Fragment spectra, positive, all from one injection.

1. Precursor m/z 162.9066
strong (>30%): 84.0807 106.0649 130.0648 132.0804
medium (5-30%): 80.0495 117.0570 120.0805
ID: No annotation. Elutes at 7.4 min.

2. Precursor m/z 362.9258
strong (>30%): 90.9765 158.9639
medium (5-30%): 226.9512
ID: Likely salt cluster ion: C5H5O10Na6+. Estimated probability 0.94. Elutes at 7.1 min.

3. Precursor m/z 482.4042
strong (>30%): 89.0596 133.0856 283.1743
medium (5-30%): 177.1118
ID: Likely formula C25H52O7 ([M+NH4]+, ion C25H56NO7+). Estimated probability 0.89. Elutes at 6.0 min.
Ranked candidates for C25H52O7 [M+NH4]+: CCCCCCCCCCCCCOCCOCCOCCOCCOCCOCCO, p=0.27 | CCCCCCCCCCCC(C)OCCOCCOCCOCCOCCOCCO (in silico), p=0.08 | not listed, p=0.65
Fragment ions: 283.1743: C12H27O7+ (C13H29N lost)

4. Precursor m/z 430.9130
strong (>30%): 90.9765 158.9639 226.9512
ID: Likely salt cluster ion: C6H6O12Na7+. Estimated probability 0.84. Elutes at 7.1 min.

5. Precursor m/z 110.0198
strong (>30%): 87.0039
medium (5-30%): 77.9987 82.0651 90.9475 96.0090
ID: Likely magnesium adduct ion: MgC2H4N3O+. This scan alone may not settle the call. Estimated probability 0.90. Elutes at 5.6 min.

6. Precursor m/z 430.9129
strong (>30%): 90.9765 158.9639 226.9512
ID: Likely salt cluster ion: C6H6O12Na7+. Estimated probability 0.84. Elutes at 6.9 min.

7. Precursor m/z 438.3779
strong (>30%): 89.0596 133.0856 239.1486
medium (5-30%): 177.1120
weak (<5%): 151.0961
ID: Likely formula C23H48O6 ([M+NH4]+, ion C23H52NO6+). Estimated probability 0.90. Elutes at 6.0 min.
Ranked candidates for C23H48O6 [M+NH4]+: 2-[2-[2-[2-(2-tridecoxyethoxy)ethoxy]ethoxy]ethoxy]ethanol, CCCCCCCCCCCCCOCCOCCOCCOCCOCCO, p=0.13 | CCCCCCCCCCCC(C)OCCOCCOCCOCCOCCO (in silico), p=0.08 | CCCCCCCC(CCCCC)OCCOCCOCCOCCOCCO, p=0.03 | not listed, p=0.76
Fragment ions: 239.1486: C10H23O6+ (C13H29N lost) | 151.0961: C6H15O4+

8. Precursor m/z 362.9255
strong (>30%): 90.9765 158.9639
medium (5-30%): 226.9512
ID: Likely salt cluster ion: C5H5O10Na6+. Estimated probability 0.94. Elutes at 7.3 min.

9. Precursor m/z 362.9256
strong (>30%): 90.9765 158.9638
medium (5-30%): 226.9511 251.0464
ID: Likely salt cluster ion: C5H5O10Na6+. Estimated probability 0.94. Elutes at 6.1 min.

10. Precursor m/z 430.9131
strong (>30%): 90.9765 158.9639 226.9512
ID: Likely salt cluster ion: C6H6O12Na7+. Estimated probability 0.84. Elutes at 6.8 min.

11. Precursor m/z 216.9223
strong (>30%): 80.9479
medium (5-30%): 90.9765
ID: Reads as inorganic or metal-containing ion. Estimated probability 0.65. Elutes at 7.0 min.

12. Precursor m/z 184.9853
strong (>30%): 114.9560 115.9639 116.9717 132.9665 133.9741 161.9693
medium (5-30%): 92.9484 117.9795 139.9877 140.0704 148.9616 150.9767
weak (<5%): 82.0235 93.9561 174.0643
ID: Reads as inorganic or metal-containing ion. Estimated probability 0.80. Elutes at 7.8 min.

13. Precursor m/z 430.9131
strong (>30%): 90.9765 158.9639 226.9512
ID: Likely salt cluster ion: C6H6O12Na7+. Estimated probability 0.84. Elutes at 7.0 min.

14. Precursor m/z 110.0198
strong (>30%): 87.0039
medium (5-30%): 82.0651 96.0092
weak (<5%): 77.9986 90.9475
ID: Likely magnesium adduct ion: MgC2H4N3O+. This scan alone may not settle the call. Estimated probability 0.90. Elutes at 6.1 min.

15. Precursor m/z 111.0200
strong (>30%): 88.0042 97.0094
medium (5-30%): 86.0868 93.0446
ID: Best ion formula, uncertain: C2H8O3P+. This scan alone may not settle the call. Elutes at 7.7 min.

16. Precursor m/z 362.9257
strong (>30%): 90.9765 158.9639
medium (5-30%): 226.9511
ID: Likely salt cluster ion: C5H5O10Na6+. Estimated probability 0.94. Elutes at 6.7 min.

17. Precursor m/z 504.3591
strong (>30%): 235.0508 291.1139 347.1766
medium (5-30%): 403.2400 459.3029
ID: Best ion formula, uncertain: C30H51NO3P+. This ion alone may not settle the call. Estimated probability 0.63. Elutes at 7.4 min.
Fragment ions: 459.3029: C28H44O3P+ (C2H7N lost) | 403.2400: C24H36O3P+ (C6H15N lost) | 347.1766: C20H28O3P+ (C10H23N lost) | 291.1139: C16H20O3P+ | 235.0508: C12H12O3P+

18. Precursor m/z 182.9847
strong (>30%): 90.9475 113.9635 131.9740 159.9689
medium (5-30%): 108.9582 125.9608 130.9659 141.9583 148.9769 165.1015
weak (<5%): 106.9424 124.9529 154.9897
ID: Likely iron adduct ion: FeC5H7N2O2+. Estimated probability 0.91. Elutes at 6.1 min.

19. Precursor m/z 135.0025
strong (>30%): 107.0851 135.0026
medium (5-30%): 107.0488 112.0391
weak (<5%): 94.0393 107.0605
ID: Unknown. Elutes at 6.6 min.

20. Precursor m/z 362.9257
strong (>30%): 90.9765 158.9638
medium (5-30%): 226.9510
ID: Likely salt cluster ion: C5H5O10Na6+. Estimated probability 0.94. Elutes at 7.0 min.

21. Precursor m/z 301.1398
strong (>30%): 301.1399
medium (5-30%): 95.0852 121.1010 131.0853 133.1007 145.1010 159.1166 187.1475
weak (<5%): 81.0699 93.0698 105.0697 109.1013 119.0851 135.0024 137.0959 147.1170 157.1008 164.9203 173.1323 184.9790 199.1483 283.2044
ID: Best ion formula, uncertain: C16H22NaO4+. Estimated probability 0.59. Elutes at 5.5 min.
Fragment ions: 301.1399: precursor | 199.1483: C15H19+ (CH3NaO4 lost) | 187.1475: C14H19+ (C2H3NaO4 lost) | 173.1323: C13H17+ (C3H5NaO4 lost) | 159.1166: C12H15+ (C4H7NaO4 lost) | 157.1008: C12H13+ (C4H9NaO4 lost) | 147.1170: C11H15+ (C5H7NaO4 lost) | 145.1010: C11H13+ (C5H9NaO4 lost) | 137.0959: C9H13O+ (C7H9NaO3 lost) | 133.1007: C10H13+ (C6H9NaO4 lost) | 131.0853: C10H11+ (C6H11NaO4 lost) | 121.1010: C9H13+ (C7H9NaO4 lost) | 119.0851: C9H11+ (C7H11NaO4 lost) | 109.1013: C8H13+ (C8H9NaO4 lost) | 105.0697: C8H9+ (C8H13NaO4 lost) | 95.0852: C7H11+ | 93.0698: C7H9+ | 81.0699: C6H9+

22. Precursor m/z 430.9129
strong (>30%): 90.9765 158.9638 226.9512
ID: Likely salt cluster ion: C6H6O12Na7+. Estimated probability 0.84. Elutes at 7.3 min.

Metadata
Instrument: Q Exactive
Preparation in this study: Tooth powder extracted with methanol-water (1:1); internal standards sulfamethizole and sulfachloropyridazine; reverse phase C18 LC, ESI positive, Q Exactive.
Extract: methanol-water (1:1)
Run type: standard
Method: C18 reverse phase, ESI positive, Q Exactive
Material: tobacco stain extract
Title: phase2 1000 teeth
